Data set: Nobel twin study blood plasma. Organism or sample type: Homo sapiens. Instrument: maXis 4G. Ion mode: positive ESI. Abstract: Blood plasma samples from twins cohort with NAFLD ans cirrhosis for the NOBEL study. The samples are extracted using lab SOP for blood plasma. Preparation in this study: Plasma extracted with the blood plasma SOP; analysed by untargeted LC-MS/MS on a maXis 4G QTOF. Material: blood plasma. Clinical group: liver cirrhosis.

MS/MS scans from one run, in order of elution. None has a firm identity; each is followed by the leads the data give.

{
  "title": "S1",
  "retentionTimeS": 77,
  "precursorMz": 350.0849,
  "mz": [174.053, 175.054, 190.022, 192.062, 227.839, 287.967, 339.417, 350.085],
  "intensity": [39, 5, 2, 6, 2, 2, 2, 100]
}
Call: Composition C14H17NNaO8+; not identified further. A better scan would help confirm this.

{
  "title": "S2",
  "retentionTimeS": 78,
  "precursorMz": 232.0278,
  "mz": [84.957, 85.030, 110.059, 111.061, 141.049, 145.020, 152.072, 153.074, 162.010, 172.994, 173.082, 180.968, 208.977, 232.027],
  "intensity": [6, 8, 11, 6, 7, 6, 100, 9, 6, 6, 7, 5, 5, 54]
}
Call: Ion formula probably C8H10NO5S+.

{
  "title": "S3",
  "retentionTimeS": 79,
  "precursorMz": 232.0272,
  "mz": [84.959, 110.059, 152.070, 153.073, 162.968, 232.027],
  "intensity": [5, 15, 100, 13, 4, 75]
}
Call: [M+H]+ of C8H9NO5S; best candidate, uncertain: Paracetamol sulfate, CC(=O)Nc1ccc(OS(=O)(=O)O)cc1. A better scan would help confirm this.
Assigned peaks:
110.059: C6H8NO+
152.070: C8H10NO2+ loss of SO3
162.968: C4H3O5S+ loss of C4H7N
232.027: C8H10NO5S+ (precursor)
Structure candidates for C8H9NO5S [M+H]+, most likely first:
Paracetamol sulfate, CC(=O)Nc1ccc(OS(=O)(=O)O)cc1 52%
none of these 48%

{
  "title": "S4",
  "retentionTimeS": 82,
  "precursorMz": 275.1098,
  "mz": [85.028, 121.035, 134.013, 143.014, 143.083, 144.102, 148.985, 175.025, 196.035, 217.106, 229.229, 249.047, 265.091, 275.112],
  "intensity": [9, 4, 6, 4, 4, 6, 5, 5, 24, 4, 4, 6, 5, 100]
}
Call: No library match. No confident formula. Small ions: 144.102 C7H14NO2+, 85.028 C4H5O2+.

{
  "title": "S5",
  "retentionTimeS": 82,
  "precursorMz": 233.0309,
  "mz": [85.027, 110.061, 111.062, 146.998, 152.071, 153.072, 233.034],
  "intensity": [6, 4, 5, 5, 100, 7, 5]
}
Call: Likely Paracetamol sulfate, CC(=O)Nc1ccc(OS(=O)(=O)O)cc1 (C8H9NO5S, [M+H]+). The selected precursor is its M+1 isotope peak.

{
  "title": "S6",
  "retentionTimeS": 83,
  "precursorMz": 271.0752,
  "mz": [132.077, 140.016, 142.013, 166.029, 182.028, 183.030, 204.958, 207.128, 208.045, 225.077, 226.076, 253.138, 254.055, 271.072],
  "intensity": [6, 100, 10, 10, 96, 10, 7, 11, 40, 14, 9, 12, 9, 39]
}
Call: Composition C11H15N2O4S+; not identified further. A better scan would help confirm this.

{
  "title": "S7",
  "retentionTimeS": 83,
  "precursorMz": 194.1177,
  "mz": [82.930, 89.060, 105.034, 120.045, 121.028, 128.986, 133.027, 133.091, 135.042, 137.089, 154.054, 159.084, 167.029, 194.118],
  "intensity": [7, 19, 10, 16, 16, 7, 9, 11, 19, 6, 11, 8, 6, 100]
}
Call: Composition C11H16NO2+; not identified further.

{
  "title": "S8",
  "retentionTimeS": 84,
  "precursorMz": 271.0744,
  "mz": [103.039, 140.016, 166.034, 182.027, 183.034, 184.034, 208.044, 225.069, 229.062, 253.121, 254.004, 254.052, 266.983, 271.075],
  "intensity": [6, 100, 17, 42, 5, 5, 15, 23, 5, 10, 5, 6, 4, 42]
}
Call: Likely 3-(Cystein-S-yl)paracetamol, CC(=O)Nc1ccc(O)c(SCC(N)C(=O)O)c1 (C11H14N2O4S, [M+H]+).
Assigned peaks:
103.039: C4H7O3+
140.016: C6H6NOS+
182.027: C8H8NO2S+ (*Sc1cc(NC(C)=O)ccc1O)
225.069: C10H13N2O2S+ loss of CH2O2
271.075: C11H15N2O4S+ (precursor)
Structure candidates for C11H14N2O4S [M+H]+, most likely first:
3-(Cystein-S-yl)paracetamol, CC(=O)Nc1ccc(O)c(SCC(N)C(=O)O)c1 73%
none of these 27%

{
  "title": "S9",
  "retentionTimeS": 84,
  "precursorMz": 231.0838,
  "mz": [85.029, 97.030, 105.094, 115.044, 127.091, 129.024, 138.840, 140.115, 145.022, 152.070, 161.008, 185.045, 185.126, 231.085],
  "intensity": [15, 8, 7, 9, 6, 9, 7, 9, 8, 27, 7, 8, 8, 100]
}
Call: Ion formula probably C8H16NaO6+.

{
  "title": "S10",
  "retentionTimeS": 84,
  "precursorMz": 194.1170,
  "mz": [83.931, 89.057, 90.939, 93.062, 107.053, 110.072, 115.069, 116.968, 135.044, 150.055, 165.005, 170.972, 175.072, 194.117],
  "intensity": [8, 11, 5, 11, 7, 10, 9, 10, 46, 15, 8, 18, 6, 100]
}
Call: Composition C11H16NO2+; not identified further. A better scan would help confirm this.

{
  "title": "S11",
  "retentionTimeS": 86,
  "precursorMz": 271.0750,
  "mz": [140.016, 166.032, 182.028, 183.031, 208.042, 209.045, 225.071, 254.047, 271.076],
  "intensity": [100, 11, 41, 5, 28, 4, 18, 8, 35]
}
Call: Likely 3-(Cystein-S-yl)paracetamol, CC(=O)Nc1ccc(O)c(SCC(N)C(=O)O)c1 (C11H14N2O4S, [M+H]+).
Assigned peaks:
140.016: C6H6NOS+
166.032: C8H8NOS+
208.042: C10H10NO2S+ loss of CH5NO2
254.047: C11H12NO4S+ loss of NH3
271.076: C11H15N2O4S+ (precursor)
Structure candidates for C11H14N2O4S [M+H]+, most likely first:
3-(Cystein-S-yl)paracetamol, CC(=O)Nc1ccc(O)c(SCC(N)C(=O)O)c1 76%
none of these 24%

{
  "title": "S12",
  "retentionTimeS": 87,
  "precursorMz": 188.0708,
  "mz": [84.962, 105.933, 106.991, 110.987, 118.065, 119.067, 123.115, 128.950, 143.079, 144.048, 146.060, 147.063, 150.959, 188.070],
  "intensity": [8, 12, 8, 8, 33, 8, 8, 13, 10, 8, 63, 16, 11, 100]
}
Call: Composition C11H10NO2+; not identified further.

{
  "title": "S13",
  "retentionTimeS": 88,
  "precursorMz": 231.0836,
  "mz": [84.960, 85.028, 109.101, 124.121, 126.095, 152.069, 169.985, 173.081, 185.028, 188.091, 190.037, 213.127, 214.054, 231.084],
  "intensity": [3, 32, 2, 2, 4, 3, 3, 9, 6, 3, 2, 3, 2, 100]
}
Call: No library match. No confident formula.

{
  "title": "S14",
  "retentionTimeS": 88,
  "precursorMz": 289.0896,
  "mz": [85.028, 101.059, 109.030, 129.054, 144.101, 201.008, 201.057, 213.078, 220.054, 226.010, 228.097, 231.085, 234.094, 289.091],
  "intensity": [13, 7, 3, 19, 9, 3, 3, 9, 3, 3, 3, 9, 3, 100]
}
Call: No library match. No confident formula. Small ions: 85.028 C4H5O2+.

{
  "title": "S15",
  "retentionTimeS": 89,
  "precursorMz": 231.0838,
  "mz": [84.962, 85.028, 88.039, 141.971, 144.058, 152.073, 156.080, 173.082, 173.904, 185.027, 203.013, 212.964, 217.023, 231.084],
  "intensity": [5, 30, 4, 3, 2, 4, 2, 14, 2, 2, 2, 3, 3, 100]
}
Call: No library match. No confident formula. Small ions: 88.039 C3H6NO2+, 85.028 C4H5O2+.
